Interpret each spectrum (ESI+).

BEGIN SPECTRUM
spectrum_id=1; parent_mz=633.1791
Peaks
(331.1013 100),
(303.0519 28) "C15H11O7+",
(622.0291 26),
(395.0281 23) "C16H11O12+",
(377.0181 22) "C16H9O11+",
(324.0233 19),
(325.0333 16),
(219.0203 12),
(304.0577 9),
(332.1049 8),
(487.0933 8),
(340.9994 7),
(201.0115 7),
(203.0212 6),
(623.0406 5),
(396.0368 5),
(503.0513 5),
(419.0272 4) "C18H11O12+",
(488.0946 4),
(207.0155 4) "C6H7O8+",
(445.0391 4) "C18H14NaO12+",
(333.1066 4)
END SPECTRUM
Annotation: Best ion formula, uncertain: C28H34NaO15+. It comes off at 1.0 min.
Chance of each structure for C28H34O15 [M+Na]+: Hesperidin, COc1ccc(C2CC(=O)c3c(O)cc(OC4OC(COC5OC(C)C(O)C(O)C5O)C(O)C(O)C4O)cc3O2)cc1O (0.24) | Clematin, COc1cc(C2CC(=O)c3c(O)cc(OC4OC(COC5OC(C)C(O)C(O)C5O)C(O)C(O)C4O)cc3O2)ccc1O (0.03) | none of these (0.73)

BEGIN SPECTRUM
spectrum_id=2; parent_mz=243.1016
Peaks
(172.0872 100) "C10H10N3+ (CHN3O lost)",
(198.0653 88),
(216.0764 68),
(170.0720 38) "C10H8N3+ (CH3N3O lost)",
(145.0761 22) "C9H9N2+ (C2H2N4O lost)",
(200.0815 19),
(173.0882 17),
(130.0653 11),
(199.0673 10),
(217.0800 9),
(157.0682 7),
(103.0534 6),
(175.0869 5),
(199.0959 5),
(183.0430 4),
(182.0725 4),
(118.0668 4),
(172.0500 3),
(197.0858 3),
(116.0505 3)
END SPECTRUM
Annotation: Likely formula C11H10N6O ([M+H]+, ion C11H11N6O+). It comes off at 1.7 min.

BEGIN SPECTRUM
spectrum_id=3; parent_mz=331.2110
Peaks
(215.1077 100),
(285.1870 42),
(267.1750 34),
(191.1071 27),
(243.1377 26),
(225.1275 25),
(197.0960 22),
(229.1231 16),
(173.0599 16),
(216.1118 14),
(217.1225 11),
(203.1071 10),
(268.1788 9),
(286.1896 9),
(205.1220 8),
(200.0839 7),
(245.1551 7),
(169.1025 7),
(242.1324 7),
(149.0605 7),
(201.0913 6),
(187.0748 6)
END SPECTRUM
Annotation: Best ion formula, uncertain: C17H31O6+. The call may need more than this one scan. Much of the strong signal is not assigned to this ion. It comes off at 5.0 min.

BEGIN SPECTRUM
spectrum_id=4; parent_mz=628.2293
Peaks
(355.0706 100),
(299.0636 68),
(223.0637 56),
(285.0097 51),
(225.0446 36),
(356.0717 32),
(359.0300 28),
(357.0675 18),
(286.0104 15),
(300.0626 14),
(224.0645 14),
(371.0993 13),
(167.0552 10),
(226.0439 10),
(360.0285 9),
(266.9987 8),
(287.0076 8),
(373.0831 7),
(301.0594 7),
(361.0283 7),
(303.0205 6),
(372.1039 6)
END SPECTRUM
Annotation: Reads as siloxane background ion. It comes off at 11.5 min.

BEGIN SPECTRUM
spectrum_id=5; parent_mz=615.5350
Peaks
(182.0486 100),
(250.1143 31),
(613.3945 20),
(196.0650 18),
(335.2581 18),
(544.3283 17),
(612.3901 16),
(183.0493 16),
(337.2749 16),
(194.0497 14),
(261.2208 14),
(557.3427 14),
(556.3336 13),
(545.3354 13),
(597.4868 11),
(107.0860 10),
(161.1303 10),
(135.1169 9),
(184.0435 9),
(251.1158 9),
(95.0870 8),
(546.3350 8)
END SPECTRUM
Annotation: Best ion formula, uncertain: C40H71O4+. Much of the strong signal is not assigned to this ion. It comes off at 12.3 min.

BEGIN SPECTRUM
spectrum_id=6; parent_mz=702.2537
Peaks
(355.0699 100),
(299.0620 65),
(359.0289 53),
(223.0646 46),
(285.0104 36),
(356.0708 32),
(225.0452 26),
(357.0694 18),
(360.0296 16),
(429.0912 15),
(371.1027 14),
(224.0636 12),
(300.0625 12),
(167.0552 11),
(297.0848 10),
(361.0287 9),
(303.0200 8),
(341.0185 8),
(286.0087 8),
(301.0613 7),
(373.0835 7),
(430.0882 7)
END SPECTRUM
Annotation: Reads as siloxane background ion. It comes off at 12.6 min.

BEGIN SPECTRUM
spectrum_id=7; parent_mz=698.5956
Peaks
(262.2546 100) "C18H32N+",
(263.2603 19),
(280.2632 16) "C18H34NO+",
(250.2553 15) "C17H32N+",
(696.5286 13),
(135.1193 11),
(573.4765 10) "C33H65O7+",
(313.2772 10),
(261.2231 9) "C18H29O+",
(695.5289 9),
(574.4916 8),
(256.2645 7) "C16H34NO+",
(121.1027 6) "C9H13+",
(181.0880 6),
(502.4836 6) "C30H64NO4+",
(518.5065 6),
(573.4376 6),
(133.1048 5),
(447.3105 5),
(107.0849 5) "C8H11+",
(183.0452 5) "C12H7O2+",
(109.0994 5) "C8H13+"
END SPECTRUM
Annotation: Best ion formula, uncertain: C41H80NO7+. A better scan would help confirm this. It comes off at 12.7 min.

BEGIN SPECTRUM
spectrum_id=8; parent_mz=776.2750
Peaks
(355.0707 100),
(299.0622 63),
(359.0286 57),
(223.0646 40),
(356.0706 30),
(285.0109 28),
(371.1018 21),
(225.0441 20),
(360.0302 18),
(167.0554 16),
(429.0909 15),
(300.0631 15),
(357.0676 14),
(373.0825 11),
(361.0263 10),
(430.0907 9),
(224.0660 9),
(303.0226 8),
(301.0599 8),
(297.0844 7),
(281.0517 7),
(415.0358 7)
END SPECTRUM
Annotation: Reads as siloxane background ion. It comes off at 13.5 min.

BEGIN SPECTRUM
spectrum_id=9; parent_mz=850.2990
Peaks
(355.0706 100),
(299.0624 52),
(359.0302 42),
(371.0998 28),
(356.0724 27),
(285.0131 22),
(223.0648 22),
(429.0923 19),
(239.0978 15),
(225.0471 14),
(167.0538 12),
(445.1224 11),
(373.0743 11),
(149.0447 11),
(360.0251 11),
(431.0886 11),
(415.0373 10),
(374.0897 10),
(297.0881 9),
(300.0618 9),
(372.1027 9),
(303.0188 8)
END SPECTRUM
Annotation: Reads as siloxane background ion. It comes off at 14.3 min.

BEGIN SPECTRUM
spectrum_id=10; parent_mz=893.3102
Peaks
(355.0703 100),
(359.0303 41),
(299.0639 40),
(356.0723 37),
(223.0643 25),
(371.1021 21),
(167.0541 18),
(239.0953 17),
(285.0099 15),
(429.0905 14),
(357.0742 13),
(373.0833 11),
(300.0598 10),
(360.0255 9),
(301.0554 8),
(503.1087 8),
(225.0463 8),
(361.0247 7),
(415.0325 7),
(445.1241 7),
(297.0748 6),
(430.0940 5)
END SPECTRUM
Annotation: Reads as siloxane background ion. It comes off at 14.3 min.

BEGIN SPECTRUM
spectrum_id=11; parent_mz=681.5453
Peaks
(401.2665 100) "C25H37O4+",
(402.2708 21),
(403.2726 5)
END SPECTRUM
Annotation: Best ion formula, uncertain: C44H73O5+. A better scan would help confirm this. It comes off at 14.8 min.

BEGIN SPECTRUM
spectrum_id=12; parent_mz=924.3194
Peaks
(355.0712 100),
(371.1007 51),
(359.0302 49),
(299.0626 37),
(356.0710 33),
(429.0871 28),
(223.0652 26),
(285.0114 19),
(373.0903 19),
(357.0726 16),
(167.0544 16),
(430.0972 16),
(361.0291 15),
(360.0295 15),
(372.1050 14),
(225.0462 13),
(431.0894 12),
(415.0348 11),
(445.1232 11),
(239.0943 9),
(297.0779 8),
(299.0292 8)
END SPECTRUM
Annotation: Reads as siloxane background ion. It comes off at 15.1 min.

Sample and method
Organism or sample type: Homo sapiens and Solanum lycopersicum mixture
Acquired on: maXis
This injection: serum percent: 0; material: mixture of human serum (NIST SRM 1950), human fecal extracts and tomato seedling extract; extract: 70/30 methanol/water, SPE Oasis HLB
Data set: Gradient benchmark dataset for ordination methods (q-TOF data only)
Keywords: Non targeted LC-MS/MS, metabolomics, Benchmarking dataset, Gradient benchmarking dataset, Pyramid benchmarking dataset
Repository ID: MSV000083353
